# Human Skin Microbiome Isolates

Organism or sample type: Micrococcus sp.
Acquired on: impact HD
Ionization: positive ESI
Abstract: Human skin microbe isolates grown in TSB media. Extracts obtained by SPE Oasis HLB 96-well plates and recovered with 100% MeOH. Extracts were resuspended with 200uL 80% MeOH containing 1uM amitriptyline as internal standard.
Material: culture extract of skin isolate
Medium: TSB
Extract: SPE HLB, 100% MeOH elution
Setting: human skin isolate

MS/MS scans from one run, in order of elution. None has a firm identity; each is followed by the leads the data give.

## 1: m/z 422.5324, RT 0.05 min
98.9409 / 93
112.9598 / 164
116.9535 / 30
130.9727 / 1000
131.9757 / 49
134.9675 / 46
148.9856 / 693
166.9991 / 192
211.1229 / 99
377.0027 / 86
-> Likely inorganic or metal-containing ion. Estimated probability 0.80.

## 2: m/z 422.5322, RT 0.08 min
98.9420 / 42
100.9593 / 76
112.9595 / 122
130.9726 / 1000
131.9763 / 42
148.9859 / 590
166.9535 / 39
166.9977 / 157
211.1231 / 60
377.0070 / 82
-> Likely inorganic or metal-containing ion. Estimated probability 0.80.

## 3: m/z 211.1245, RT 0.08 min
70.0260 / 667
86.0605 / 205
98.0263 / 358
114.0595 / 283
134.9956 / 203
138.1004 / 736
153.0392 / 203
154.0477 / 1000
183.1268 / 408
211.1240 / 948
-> Unassigned.

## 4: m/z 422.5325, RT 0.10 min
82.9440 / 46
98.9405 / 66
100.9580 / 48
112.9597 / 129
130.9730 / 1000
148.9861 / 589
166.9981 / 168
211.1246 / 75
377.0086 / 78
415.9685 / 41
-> Likely inorganic or metal-containing ion. Estimated probability 0.80.

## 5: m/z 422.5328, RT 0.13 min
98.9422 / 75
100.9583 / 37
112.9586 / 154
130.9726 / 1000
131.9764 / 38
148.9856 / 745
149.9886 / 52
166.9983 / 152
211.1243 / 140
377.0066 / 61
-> Likely inorganic or metal-containing ion. Estimated probability 0.80.

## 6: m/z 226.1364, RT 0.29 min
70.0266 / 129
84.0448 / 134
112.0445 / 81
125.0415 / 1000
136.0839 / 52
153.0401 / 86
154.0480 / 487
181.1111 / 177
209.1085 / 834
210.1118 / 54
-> Likely formula C14H15N3 ([M+H]+, ion C14H16N3+). Some main peaks are unassigned, so the spectrum may be mixed.

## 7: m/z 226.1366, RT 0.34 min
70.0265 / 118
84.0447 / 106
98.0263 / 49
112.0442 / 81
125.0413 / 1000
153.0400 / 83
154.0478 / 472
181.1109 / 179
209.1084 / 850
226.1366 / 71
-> Neutral losses: NH3 to 209.1084.

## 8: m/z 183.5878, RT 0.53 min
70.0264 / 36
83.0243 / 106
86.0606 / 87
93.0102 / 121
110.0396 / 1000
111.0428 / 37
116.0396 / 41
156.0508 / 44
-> Unknown.

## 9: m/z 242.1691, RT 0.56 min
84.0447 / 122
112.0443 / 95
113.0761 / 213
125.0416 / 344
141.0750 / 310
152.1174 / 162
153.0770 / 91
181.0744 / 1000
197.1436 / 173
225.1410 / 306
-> Neutral losses: NH3 to 225.1410.

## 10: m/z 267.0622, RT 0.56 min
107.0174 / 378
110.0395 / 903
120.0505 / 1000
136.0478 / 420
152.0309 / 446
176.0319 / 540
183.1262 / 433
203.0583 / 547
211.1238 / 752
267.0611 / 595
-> Not annotated.

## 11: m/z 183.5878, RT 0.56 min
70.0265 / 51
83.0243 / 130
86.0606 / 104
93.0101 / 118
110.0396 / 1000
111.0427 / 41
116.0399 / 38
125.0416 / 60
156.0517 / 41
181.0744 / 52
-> Unknown.

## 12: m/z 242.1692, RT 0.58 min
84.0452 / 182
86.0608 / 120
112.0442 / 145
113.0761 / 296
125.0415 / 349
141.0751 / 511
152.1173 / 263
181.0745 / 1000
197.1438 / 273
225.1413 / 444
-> Neutral losses: NH3 to 225.1413.

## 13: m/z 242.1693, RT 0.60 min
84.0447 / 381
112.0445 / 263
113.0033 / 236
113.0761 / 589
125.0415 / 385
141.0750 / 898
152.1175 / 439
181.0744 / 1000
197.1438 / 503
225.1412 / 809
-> Neutral losses: NH3 to 225.1412.

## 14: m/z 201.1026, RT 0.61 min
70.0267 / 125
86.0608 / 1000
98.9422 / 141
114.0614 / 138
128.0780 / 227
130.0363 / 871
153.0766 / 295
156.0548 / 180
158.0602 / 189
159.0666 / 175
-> By mass alone: 159.0666 C8H7N4+.

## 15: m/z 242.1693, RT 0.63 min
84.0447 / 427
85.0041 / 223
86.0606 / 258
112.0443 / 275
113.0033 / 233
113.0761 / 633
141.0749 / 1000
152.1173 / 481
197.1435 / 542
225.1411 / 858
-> Neutral losses: NH3 to 225.1411.

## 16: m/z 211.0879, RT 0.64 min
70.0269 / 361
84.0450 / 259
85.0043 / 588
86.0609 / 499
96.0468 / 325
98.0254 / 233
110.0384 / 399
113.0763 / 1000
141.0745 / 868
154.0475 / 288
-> No confident match or formula.

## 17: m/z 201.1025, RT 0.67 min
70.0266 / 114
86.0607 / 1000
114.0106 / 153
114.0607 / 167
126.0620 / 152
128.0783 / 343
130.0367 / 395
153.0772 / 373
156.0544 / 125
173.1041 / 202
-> Not annotated.

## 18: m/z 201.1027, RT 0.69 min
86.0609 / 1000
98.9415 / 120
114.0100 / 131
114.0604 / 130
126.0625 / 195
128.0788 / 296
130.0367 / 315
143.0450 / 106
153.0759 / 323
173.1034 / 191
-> Unknown.

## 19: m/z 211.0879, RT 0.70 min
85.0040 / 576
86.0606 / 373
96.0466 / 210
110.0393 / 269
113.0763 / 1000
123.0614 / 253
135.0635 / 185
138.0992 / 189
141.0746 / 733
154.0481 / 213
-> By mass alone: 86.0606 C4H8NO+.

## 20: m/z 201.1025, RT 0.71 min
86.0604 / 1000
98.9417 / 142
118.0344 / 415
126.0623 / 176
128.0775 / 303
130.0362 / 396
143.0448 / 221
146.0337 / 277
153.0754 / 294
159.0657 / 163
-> No annotation.

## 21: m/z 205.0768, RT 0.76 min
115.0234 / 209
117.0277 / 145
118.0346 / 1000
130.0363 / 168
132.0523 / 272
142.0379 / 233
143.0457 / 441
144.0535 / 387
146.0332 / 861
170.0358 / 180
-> Not annotated.

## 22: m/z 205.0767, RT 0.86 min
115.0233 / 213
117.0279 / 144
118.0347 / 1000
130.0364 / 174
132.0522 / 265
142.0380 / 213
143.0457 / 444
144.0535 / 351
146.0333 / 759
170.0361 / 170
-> Not annotated.

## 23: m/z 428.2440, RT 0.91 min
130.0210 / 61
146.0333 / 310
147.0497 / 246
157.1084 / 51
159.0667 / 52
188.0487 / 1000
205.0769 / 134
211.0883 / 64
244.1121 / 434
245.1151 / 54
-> By mass alone: 159.0667 C8H7N4+, 157.1084 C6H13N4O+.

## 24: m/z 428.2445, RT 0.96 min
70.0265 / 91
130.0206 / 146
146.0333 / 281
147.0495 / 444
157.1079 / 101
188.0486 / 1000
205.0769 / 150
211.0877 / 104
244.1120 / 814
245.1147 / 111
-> By mass alone: 157.1079 C6H13N4O+.

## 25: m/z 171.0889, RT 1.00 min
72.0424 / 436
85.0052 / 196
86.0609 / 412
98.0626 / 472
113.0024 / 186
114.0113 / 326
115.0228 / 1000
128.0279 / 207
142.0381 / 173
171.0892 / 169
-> No confident match or formula.

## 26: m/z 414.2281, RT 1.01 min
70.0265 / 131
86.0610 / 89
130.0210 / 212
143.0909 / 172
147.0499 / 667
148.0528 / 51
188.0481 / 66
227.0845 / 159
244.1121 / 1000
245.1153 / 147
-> Likely magnesium adduct ion: MgC18H36N3O4S+. Estimated probability 0.63.

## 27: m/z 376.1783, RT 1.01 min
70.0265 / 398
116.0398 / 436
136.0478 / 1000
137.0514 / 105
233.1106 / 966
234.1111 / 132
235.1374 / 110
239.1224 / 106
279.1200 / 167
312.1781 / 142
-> No annotation.

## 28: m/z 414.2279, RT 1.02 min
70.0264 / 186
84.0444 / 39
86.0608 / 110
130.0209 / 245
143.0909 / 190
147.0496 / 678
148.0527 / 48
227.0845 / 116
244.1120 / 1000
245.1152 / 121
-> Likely magnesium adduct ion: MgC18H36N3O4S+. Estimated probability 0.63.

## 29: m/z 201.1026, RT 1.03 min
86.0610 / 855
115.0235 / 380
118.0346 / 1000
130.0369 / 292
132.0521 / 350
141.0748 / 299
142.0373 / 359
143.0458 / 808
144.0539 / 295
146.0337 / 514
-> Tentative composition C12H13N2O+. The call may need more than this one scan. Some main peaks are unassigned, so the spectrum may be mixed.

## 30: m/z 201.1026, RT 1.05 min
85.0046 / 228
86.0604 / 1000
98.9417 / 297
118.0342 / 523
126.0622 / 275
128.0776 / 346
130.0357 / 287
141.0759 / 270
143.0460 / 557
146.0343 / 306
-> No annotation.
